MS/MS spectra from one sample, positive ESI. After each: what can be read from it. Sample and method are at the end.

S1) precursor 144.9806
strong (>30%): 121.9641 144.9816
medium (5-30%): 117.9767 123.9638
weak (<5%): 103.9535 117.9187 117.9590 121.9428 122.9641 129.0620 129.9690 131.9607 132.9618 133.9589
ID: Reads as inorganic or metal-containing ion. (p = 0.80). Observed at 801 s.

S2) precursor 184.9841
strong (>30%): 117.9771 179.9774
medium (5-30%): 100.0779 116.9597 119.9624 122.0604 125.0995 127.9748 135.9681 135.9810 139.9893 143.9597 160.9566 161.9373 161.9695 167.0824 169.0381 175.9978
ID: Reads as inorganic or metal-containing ion. A better scan would help confirm this. (p = 0.78). Observed at 807 s.

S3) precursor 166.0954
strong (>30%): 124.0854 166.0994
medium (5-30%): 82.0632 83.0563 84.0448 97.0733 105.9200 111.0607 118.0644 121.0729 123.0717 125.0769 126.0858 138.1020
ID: Neutral losses: CH3NO to 121.0729. Fragments with one fitting formula: 118.0644 C8H8N+, 84.0448 C4H6NO+. Often a marker: 84.0448 (glutamate or glutamine fragment); isomers are possible. Observed at 800 s.

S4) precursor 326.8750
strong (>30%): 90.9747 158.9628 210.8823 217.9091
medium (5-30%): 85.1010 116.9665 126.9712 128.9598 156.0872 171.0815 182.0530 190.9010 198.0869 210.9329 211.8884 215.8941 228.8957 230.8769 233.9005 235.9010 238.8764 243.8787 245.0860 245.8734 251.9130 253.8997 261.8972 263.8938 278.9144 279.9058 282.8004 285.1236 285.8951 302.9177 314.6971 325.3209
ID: Reads as inorganic or metal-containing ion. A better scan would help confirm this. (p = 0.63). Observed at 809 s.

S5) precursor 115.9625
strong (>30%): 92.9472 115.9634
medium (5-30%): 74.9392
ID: Reads as inorganic or metal-containing ion. A better scan would help confirm this. (p = 0.77). Observed at 798 s.

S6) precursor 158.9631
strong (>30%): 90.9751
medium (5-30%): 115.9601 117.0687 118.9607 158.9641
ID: Reads as salt cluster ion (C2H2O4Na3+). A better scan would help confirm this. (p = 0.95). Observed at 807 s.

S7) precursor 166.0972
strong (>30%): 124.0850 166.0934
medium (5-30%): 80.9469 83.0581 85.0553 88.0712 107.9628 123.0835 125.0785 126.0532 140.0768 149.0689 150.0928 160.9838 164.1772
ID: Neutral losses: NH3 to 149.0689, C2H2O to 124.0850. Observed at 805 s.

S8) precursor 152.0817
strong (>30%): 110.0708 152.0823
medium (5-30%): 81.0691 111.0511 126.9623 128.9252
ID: Ion C7H10N3O+, likely [M+H]+ of C7H9N3O; structure open. (p = 0.90). Observed at 806 s.
Candidates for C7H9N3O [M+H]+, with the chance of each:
- N-(5-methylpyridazin-4-yl)acetamide, CC(=O)Nc1cnncc1C: 0.06
- N-(4-amino-3-pyridinyl)acetamide, CC(=O)Nc1cnccc1N: 0.03
- 1-(5-methyl-1,2,4-triazin-6-yl)propan-2-one, CC(=O)Cc1nncnc1C: 0.03
- not listed: 0.88
Fragment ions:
- 81.0691 = C6H9+
- 110.0708 = C5H8N3+
- 152.0823 = C7H10N3O+ precursor

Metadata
Sample origin: Citrus sinensis
Acquired on: maXis 4G
Preparation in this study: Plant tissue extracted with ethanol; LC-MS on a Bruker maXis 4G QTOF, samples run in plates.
Sample: genotype: rootstock: Swingle; strain: Valencia; material: Roots; hlb disease rating: 3
Project: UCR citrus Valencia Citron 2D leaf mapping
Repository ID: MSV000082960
